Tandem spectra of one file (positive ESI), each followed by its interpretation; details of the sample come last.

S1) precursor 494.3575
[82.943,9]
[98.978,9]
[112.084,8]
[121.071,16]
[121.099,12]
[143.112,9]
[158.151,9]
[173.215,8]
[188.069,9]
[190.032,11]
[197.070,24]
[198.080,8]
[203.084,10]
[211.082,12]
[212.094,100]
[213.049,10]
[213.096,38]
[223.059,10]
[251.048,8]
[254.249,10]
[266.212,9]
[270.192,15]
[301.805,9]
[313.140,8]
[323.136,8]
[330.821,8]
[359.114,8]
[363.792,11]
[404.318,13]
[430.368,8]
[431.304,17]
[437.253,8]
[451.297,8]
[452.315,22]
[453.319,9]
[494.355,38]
Ion formula probably C30H49NNaO3+. This ion alone may not settle the call. Much of the strong signal is not assigned to this ion. RT 595 s.

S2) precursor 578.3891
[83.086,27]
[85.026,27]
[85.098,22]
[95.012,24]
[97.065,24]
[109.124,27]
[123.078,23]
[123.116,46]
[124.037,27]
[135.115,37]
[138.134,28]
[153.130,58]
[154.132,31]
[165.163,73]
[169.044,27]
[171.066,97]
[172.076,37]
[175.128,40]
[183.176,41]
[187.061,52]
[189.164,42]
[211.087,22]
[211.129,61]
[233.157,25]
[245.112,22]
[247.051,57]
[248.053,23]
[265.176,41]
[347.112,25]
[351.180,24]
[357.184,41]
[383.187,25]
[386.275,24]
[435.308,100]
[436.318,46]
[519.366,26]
Fragments with one fitting formula: 83.086 C6H11+. RT 501 s.

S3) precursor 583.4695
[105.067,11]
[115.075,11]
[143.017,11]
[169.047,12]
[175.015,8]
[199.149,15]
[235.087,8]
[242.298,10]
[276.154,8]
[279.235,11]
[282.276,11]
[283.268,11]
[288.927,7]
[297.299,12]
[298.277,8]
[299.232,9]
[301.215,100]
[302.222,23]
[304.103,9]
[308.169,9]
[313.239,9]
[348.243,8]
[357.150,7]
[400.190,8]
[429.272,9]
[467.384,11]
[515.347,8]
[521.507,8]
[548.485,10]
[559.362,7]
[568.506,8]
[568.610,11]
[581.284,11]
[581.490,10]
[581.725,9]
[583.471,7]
Ion formula probably C38H63O4+. A better scan would help confirm this. (p = 0.74). RT 759 s.
Assigned peaks: 115.075 C6H11O2+; 199.149 C15H19+; 301.215 C20H29O2+; 313.239 C18H33O4+; 583.471 C38H63O4+ (precursor)

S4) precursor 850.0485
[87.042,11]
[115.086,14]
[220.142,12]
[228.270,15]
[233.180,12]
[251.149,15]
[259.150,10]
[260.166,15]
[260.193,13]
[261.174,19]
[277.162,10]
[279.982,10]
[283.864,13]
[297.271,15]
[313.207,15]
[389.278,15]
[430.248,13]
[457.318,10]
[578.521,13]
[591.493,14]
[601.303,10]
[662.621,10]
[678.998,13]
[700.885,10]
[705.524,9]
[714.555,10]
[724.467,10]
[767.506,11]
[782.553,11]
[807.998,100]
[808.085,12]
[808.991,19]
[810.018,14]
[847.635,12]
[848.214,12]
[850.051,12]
Precursor loses C3H6 to 807.998. Fragments with one fitting formula: 115.086 C5H11N2O+. RT 710 s.

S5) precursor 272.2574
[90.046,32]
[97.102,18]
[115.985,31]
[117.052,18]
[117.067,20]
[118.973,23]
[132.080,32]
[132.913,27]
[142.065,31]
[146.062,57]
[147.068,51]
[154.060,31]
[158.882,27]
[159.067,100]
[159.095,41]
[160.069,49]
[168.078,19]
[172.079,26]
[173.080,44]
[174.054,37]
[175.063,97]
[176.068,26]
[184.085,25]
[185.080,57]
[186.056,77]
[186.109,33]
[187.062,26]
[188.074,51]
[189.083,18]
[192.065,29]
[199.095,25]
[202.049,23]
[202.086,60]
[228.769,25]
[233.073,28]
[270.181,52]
Fragments with one fitting formula: 97.102 C7H13+. RT 457 s.

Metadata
Organism listed for the study: Homo sapiens
Acquired on: maXis
Preparation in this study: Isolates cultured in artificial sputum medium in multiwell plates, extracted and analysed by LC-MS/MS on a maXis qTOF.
Medium: artificial sputum medium
Material: culture
Data set: CF Strains ASM Media
Keywords: Cystic Fibrosis, isolates, pathogen
